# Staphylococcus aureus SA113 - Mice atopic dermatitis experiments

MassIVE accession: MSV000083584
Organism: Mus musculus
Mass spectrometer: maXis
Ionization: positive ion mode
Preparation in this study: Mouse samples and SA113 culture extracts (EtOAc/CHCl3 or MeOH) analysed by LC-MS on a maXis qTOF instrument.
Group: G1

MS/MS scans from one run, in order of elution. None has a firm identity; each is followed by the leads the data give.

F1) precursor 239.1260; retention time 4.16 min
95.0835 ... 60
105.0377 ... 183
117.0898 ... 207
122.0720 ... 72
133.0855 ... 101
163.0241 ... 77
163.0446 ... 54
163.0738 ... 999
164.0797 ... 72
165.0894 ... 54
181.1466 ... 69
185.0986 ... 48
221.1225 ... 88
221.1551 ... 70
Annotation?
The ion is C13H19O4+. This scan alone may not settle the call.

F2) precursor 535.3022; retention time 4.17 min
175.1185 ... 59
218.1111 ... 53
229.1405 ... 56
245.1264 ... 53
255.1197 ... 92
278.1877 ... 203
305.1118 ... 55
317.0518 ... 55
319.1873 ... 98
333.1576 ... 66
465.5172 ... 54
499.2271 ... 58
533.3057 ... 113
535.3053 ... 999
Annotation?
Unknown.

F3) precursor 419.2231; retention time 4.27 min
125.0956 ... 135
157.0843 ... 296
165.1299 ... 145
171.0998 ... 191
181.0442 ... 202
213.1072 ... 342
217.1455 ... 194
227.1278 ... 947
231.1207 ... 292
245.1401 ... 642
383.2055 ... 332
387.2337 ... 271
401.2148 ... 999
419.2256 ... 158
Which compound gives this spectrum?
Tentative composition C20H35O9+.
Annotated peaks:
m/z 125.0956 C8H13O+
m/z 217.1455 C11H21O4+
m/z 227.1278 C12H19O4+ loss of C8H16O5
m/z 245.1401 C12H21O5+ loss of C8H14O4
m/z 383.2055 C20H31O7+ loss of 2 H2O
m/z 401.2148 C20H33O8+ loss of H2O
m/z 419.2256 C20H35O9+ precursor
